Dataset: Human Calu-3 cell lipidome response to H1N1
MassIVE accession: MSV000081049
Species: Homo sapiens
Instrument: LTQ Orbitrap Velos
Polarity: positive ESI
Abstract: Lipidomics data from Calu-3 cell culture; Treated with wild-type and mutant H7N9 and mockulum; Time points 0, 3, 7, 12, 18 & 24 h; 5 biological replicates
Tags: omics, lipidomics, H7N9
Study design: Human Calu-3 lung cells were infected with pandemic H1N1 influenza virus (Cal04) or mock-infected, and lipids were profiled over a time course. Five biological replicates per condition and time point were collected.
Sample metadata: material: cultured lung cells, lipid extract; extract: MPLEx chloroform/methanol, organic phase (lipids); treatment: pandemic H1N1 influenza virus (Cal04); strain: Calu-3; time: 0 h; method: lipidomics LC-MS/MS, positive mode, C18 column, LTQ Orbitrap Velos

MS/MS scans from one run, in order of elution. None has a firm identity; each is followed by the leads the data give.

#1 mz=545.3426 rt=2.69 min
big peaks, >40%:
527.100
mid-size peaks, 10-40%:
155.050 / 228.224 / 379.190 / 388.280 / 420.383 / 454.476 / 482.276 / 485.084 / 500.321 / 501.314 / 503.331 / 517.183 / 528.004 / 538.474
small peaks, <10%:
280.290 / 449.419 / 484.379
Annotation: Mass differences fit C2H2O to 503.331, CH3NO to 500.321. Formula: undetermined. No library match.

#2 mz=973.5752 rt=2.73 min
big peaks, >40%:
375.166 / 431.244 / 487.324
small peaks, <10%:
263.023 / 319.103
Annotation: Tentative composition C54H82N2NaO12+. A better scan would help confirm this.
Annotated peaks: 319.103 = C13H19O9+

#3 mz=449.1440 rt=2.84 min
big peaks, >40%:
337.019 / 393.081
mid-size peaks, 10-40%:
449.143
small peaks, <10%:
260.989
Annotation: Mass differences fit C4H8 to 393.081. Ranked ion formulas (unconfirmed): C22H25O10+ (score 0.88, explains 90%). If C22H25O10+: assigned ions: 393.081 C18H17O10+, 337.019 C14H9O10+, 260.989 C8H5O10+. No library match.

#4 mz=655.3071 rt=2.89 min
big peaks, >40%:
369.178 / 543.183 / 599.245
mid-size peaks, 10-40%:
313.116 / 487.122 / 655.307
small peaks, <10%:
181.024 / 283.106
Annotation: Mass differences fit C4H8 to 599.245. Ranked ion formulas (unconfirmed): C31H47N2O13+ (score 0.11, explains 100%). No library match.

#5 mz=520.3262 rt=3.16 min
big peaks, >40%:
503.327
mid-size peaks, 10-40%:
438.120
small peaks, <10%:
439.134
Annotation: Ranked ion formulas (unconfirmed): C29H46NO7+ (score 0.09, explains 34%). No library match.

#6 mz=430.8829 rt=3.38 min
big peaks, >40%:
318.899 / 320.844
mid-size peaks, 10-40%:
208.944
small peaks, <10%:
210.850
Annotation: Reads as inorganic or metal-containing ion.

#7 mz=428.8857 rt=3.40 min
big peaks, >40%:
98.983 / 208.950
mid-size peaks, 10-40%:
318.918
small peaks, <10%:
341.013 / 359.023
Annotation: Reads as inorganic or metal-containing ion.

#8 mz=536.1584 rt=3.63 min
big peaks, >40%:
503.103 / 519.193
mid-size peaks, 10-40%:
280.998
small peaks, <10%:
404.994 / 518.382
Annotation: Reads as siloxane background ion. A better scan would help confirm this.
